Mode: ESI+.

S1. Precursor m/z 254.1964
above 50% of base peak: [87.0443 [C4H7O2+], 89.0599 [C4H9O2+], 151.0967 [C6H15O4+], 209.1385 [C9H21O5+ (loss of C2H7N)]]
15-50%: [59.0497 [C3H7O+], 103.0755 [C5H11O2+], 133.0861]
below 15%: [95.0491 [C6H7O+], 131.0705 [C6H11O3+], 147.1021, 151.0389, 152.1004, 193.0837, 210.1425, 219.1228, 223.0948, 237.1107, 254.1963 [C11H28NO5+ (precursor)]]
Call: Tentative composition C11H28NO5+. A better scan would help confirm this. It comes off at 90 s.
Ranked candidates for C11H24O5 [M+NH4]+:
1-[2-[2-(2-ethoxyethoxy)ethoxy]ethoxy]-2-methoxyethane, CCOCCOCCOCCOCCOC 0.13
something else 0.87

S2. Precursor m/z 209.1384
above 50% of base peak: [59.0497 [C3H7O+], 89.0599 [C4H9O2+], 103.0755 [C5H11O2+]]
15-50%: [133.0860]
below 15%: [60.0530, 84.9599, 87.0442, 90.0632, 104.0788, 109.0649, 121.0860, 135.0233, 147.1016 [C7H15O3+ (loss of C2H6O2)], 149.0600, 151.0758, 155.1067 [C9H15O2+ (loss of 3 H2O)], 165.1124, 209.1382 [C9H21O5+ (precursor)]]
Call: Likely COCCOCCOCCOCCO (C9H20O5, [M+H]+). Class: Organooxygen compounds. It comes off at 91 s.
Ranked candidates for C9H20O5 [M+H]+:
COCCOCCOCCOCCO 0.82
something else 0.18

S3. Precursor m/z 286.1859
above 50% of base peak: [87.0443 [C4H7O2+]]
15-50%: [131.0705 [C6H11O3+], 219.1232 [C10H19O5+ (loss of CH9NO2)]]
below 15%: [59.0496, 88.0476, 89.0599 [C4H9O2+], 133.0863, 151.0964, 163.0973, 220.1268, 237.1338 [C10H21O6+ (loss of CH7NO)], 240.1526]
Call: Likely formula C11H24O7 ([M+NH4]+, ion C11H28NO7+). It comes off at 92 s.
Ranked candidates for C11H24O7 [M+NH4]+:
COC(O)COCCOCCOCCOCCO 0.15
something else 0.85

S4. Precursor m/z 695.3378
above 50% of base peak: [116.0708 [C5H10NO2+], 126.0551 [C6H8NO2+], 204.0870 [C8H14NO5+]]
15-50%: [84.0448 [C4H6NO+], 138.0555 [C7H8NO2+], 144.0656 [C6H10NO3+], 186.0762 [C8H12NO4+], 187.1442 [C9H19N2O2+], 215.1398 [C10H19N2O3+], 366.1408 [C14H24NO10+]]
below 15%: [60.0449 [C2H6NO+], 70.0656 [C4H8N+], 96.0447, 117.0744, 168.0659 [C8H10NO3+], 216.1394, 330.2015 [C15H28N3O5+], 583.1027]
Call: Tentative composition C29H51N4O15+. It comes off at 93 s.

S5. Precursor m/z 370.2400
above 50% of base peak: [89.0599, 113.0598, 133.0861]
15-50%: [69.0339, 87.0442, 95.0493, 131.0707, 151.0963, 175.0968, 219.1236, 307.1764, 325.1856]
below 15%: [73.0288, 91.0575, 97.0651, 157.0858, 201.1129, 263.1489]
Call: Small ions: 89.0599 C4H9O2+, 87.0442 C4H7O2+, 73.0288 C3H5O2+. Often a marker: 89.0599 (polyethylene glycol unit); isomers are possible. No formula scored well. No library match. It comes off at 94 s.

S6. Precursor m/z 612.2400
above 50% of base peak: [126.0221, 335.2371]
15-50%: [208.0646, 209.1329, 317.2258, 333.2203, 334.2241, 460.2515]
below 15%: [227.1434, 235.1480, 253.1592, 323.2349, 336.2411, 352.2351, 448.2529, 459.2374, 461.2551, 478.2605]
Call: No formula scored well. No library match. It comes off at 100 s.

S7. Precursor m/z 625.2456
above 50% of base peak: [126.0221 [C2H8NO3S+]]
15-50%: [331.2059, 349.2166, 474.2317]
below 15%: [135.0806 [C9H11O+], 159.0811 [C11H11O+], 208.0642 [C7H14NO4S+], 209.1330, 213.1239 [C10H17N2O3+], 313.1949, 332.2088, 350.2196, 367.2257, 444.2190 [C25H34NO4S+], 462.2309, 475.2349, 492.2409 [C23H40O9S+•], 510.2499]
Call: Tentative composition C26H45N2O11S2+. This ion alone may not settle the call. It comes off at 103 s.

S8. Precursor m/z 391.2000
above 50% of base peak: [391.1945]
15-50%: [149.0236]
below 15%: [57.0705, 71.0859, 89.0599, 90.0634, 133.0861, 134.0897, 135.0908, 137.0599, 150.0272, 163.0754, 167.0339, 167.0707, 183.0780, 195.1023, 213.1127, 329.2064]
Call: Small ions: 89.0599 C4H9O2+, 71.0859 C5H11+, 57.0705 C4H9+. Often a marker: 89.0599 (polyethylene glycol unit); isomers are possible. No formula scored well. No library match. It comes off at 103 s.

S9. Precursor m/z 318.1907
above 50% of base peak: [85.0286 [C4H5O2+], 175.0967 [C8H15O4+], 318.1912 [C15H28NO6+ (precursor)]]
15-50%: [60.0813 [C3H10N+], 83.0858 [C6H11+], 111.0806 [C7H11O+], 157.0862 [C8H13O3+], 259.1177 [C12H19O6+ (loss of C3H9N)]]
below 15%: [86.0320, 99.0443, 129.0911 [C7H13O2+], 139.0755 [C8H11O2+], 144.1021 [C7H14NO2+], 158.0897, 176.1001, 241.1077 [C12H17O5+ (loss of C3H11NO)], 260.1214, 265.1430 [C15H21O4+ (loss of 2 H2O + NH3)]]
Call: Tentatively the lipid CAR 8:1;O2 (C15H27NO6, [M+H]+). It comes off at 108 s.

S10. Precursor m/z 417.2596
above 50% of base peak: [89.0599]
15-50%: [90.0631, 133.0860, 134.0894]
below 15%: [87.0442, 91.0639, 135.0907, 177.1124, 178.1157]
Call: Likely Nonaethylene glycol, OCCOCCOCCOCCOCCOCCOCCOCCOCCO (C18H38O10, [M+H]+). The selected precursor is its M+2 isotope peak. It comes off at 115 s.

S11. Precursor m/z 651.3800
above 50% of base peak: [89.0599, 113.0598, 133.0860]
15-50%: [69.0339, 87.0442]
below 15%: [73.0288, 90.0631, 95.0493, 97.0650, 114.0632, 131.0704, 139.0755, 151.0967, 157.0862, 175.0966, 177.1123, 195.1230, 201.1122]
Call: Small ions: 89.0599 C4H9O2+, 87.0442 C4H7O2+, 73.0288 C3H5O2+. Often a marker: 89.0599 (polyethylene glycol unit); isomers are possible. No formula scored well. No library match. It comes off at 121 s.

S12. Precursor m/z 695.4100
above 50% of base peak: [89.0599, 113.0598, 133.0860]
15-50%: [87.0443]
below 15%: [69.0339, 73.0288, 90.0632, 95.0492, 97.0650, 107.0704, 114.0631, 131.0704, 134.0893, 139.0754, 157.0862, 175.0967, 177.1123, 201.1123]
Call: Small ions: 89.0599 C4H9O2+, 87.0443 C4H7O2+, 73.0288 C3H5O2+. Often a marker: 89.0599 (polyethylene glycol unit); isomers are possible. No formula scored well. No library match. It comes off at 124 s.

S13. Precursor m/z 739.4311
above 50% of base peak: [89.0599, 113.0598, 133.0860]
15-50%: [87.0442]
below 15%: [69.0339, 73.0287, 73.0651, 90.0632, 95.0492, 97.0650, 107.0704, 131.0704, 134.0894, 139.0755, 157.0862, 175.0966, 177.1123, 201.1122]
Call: Small ions: 89.0599 C4H9O2+, 87.0442 C4H7O2+, 73.0287 C3H5O2+. Often a marker: 89.0599 (polyethylene glycol unit); isomers are possible. Tentative formulas, best first: C32H67O18+ (92% of fragment height). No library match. It comes off at 125 s.

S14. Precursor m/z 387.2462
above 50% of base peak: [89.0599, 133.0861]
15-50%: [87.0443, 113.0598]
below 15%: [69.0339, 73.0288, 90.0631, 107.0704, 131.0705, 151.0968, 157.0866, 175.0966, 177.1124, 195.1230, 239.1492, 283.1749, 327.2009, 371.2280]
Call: Small ions: 89.0599 C4H9O2+, 87.0443 C4H7O2+. Often a marker: 89.0599 (polyethylene glycol unit); isomers are possible. No formula scored well. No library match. It comes off at 127 s.

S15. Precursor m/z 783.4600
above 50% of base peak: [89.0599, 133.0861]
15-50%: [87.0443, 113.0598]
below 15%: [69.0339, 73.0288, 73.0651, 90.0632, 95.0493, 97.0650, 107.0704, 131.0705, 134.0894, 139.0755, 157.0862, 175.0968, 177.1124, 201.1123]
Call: Small ions: 89.0599 C4H9O2+, 87.0443 C4H7O2+, 73.0288 C3H5O2+. Often a marker: 89.0599 (polyethylene glycol unit); isomers are possible. No formula scored well. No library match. It comes off at 128 s.

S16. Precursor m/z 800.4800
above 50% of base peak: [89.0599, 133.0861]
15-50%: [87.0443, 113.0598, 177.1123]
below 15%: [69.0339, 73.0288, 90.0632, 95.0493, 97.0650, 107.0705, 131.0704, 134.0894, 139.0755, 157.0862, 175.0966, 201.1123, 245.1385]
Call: Small ions: 89.0599 C4H9O2+, 87.0443 C4H7O2+, 73.0288 C3H5O2+. Often a marker: 89.0599 (polyethylene glycol unit); isomers are possible. No formula scored well. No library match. It comes off at 128 s.

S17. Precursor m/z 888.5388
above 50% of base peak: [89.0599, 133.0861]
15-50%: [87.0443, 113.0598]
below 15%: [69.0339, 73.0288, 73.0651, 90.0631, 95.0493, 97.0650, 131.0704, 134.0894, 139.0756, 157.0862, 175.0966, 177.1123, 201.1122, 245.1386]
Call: Small ions: 89.0599 C4H9O2+, 87.0443 C4H7O2+, 73.0288 C3H5O2+. Often a marker: 89.0599 (polyethylene glycol unit); isomers are possible. No formula scored well. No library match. It comes off at 132 s.

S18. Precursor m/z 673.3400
above 50% of base peak: [89.0599 [C4H9O2+], 673.3417 [C28H58KO15+ (precursor)]]
15-50%: [87.0443 [C4H7O2+], 133.0860]
below 15%: [73.0288 [C3H5O2+], 95.0492 [C6H7O+], 109.0647, 113.0597 [C6H9O2+], 139.0754, 147.0806 [C10H11O+], 163.0762, 165.0916, 177.1124 [C8H17O4+], 193.0866, 195.1232 [C8H19O5+], 239.1494 [C10H23O6+], 347.1244 [C17H24KO5+], 485.3053]
Call: Likely HO-PEG14-OH, OCCOCCOCCOCCOCCOCCOCCOCCOCCOCCOCCOCCOCCOCCO (C28H58O15, [M+K]+). This ion alone may not settle the call. It comes off at 132 s.

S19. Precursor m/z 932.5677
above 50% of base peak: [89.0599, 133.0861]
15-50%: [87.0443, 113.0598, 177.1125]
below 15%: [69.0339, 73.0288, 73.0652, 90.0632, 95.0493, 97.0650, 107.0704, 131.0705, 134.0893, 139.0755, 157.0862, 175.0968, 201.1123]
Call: Small ions: 89.0599 C4H9O2+, 87.0443 C4H7O2+, 73.0288 C3H5O2+. Often a marker: 89.0599 (polyethylene glycol unit); isomers are possible. No formula scored well. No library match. It comes off at 134 s.

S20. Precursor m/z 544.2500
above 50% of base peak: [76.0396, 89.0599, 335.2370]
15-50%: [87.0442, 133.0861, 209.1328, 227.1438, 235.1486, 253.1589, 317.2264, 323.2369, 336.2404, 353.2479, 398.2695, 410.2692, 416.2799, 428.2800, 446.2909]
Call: Small ions: 89.0599 C4H9O2+, 87.0442 C4H7O2+, 76.0396 C2H6NO2+. Often a marker: 89.0599 (polyethylene glycol unit); isomers are possible. No formula scored well. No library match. It comes off at 134 s.

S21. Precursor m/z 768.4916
above 50% of base peak: [89.0599 [C4H9O2+], 133.0861]
15-50%: [87.0443 [C4H7O2+]]
below 15%: [73.0652, 90.0631, 117.0911, 131.0704 [C6H11O3+], 134.0895, 175.0969, 177.1124 [C8H17O4+]]
Call: Likely formula C34H70O17 ([M+NH4]+, ion C34H74NO17+). It comes off at 136 s.
Ranked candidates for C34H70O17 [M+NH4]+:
CCOCCOCCOCCOCCOCCOCCOCCOCCOCCOCCOCCOCCOCCOCCOCCOCCO (in silico) 0.14
something else 0.86

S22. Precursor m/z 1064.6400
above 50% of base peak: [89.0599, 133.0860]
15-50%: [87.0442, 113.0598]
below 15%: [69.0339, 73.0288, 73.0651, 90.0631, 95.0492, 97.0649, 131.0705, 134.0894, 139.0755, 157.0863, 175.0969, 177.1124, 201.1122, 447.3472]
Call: Small ions: 89.0599 C4H9O2+, 87.0442 C4H7O2+, 73.0288 C3H5O2+. Often a marker: 89.0599 (polyethylene glycol unit); isomers are possible. No formula scored well. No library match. It comes off at 138 s.

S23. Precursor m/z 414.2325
above 50% of base peak: [86.0602 [C4H8NO+], 89.0599, 133.0861, 316.2636 [C21H34NO+ (loss of H2O4S)], 414.2315 [C21H36NO5S+ (precursor)]]
15-50%: [60.0449 [C2H6NO+], 81.0701 [C6H9+], 87.0442 [C4H7O2+], 95.0857 [C7H11+], 107.0856 [C8H11+], 133.1011, 135.1170 [C10H15+], 145.1014 [C11H13+], 147.1168 [C11H15+], 255.2109 [C19H27+], 281.2263, 298.2530, 317.2671]
Call: Tentative composition C21H36NO5S+. It comes off at 148 s.

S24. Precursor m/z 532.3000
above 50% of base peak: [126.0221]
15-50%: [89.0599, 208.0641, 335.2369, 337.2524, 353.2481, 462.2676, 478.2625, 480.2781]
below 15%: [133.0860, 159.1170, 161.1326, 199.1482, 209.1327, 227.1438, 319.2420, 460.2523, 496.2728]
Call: Small ions: 161.1326 C12H17+, 159.1170 C12H15+, 89.0599 C4H9O2+. Often a marker: 89.0599 (polyethylene glycol unit); isomers are possible. No formula scored well. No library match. It comes off at 149 s.

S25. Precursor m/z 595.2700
above 50% of base peak: [126.0221 [C2H8NO3S+]]
15-50%: [89.0599 [C4H9O2+], 133.0861, 165.0549 [C9H9O3+], 480.2781]
below 15%: [87.0443 [C4H7O2+], 121.0285 [C7H5O2+], 159.1171 [C12H15+], 177.1122 [C8H17O4+], 309.2573 [C23H33+], 319.2419, 337.2526, 353.2481, 354.2517, 355.2627 [C24H35O2+], 462.2676 [C22H40NO9+], 481.2815, 498.2887 [C26H44NO6S+ (loss of H3NO3S)]]
Call: Tentative composition C26H47N2O9S2+. This ion alone may not settle the call. It comes off at 151 s.

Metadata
Sample origin: Homo sapiens
Instrument: Q Exactive
Study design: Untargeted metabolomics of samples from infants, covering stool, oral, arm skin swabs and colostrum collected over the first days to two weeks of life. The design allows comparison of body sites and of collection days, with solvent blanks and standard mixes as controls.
Time: day 4
Extract: ethanol-water (9:1)
Material: feces
Method: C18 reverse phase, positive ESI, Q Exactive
